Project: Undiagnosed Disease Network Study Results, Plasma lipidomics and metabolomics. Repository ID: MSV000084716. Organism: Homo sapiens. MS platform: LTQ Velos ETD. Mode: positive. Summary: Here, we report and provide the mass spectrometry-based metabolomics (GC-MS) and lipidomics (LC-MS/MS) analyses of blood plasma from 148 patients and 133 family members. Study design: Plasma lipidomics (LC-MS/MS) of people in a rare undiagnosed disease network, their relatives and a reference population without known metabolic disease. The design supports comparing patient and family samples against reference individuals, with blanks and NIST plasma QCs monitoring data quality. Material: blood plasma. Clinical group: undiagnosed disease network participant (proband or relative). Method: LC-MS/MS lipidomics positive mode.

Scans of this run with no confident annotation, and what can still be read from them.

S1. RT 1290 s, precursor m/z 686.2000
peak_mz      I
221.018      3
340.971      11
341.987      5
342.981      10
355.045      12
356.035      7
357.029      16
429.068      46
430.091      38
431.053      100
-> Reads as siloxane background ion. This scan alone may not settle the call. Estimated probability 0.93.

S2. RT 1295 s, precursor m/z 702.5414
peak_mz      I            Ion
313.263      3
339.297      27
364.264      100          C25H34NO+
390.267      18
392.282      5
684.578      16
-> Composition C39H77NO7P+; not identified further. This scan alone may not settle the call. Estimated probability 0.93.

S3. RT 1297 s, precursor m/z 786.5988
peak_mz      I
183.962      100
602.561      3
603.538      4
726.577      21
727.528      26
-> Best ion formula, uncertain: C44H85NO8P+. Much of the strong signal is not assigned to this ion.

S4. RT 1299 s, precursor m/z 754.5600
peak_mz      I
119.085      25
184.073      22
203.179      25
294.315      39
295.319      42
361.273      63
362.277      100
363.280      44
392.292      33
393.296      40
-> Fragments with one fitting formula: 119.085 C9H11+. No confident formula. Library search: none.

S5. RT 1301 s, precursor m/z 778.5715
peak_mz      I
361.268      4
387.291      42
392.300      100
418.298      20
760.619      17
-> Composition C45H81NO7P+; not identified further.

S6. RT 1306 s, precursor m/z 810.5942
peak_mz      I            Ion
146.982      100          C2H5NaO4P+
184.073      77
467.253      6            C23H41NaO6P+
605.550      41           C39H73O4+
606.554      19
627.531      64           C39H72NaO4+
628.535      31
751.524      21           C41H77NaO8P+
752.528      11
810.598      8            C44H86NNaO8P+ (precursor)
-> Best ion formula, uncertain: C44H86NNaO8P+. This scan alone may not settle the call. Estimated probability 0.86.

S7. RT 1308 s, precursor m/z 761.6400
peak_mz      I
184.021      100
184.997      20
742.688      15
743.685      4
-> Best ion formula, uncertain: C43H88N2O6P+. What was isolated is the M+2 isotope of that ion.

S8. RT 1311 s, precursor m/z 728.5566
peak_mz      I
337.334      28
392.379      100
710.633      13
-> Best ion formula, uncertain: C41H79NO7P+. This scan alone may not settle the call. Much of the strong signal is not assigned to this ion.
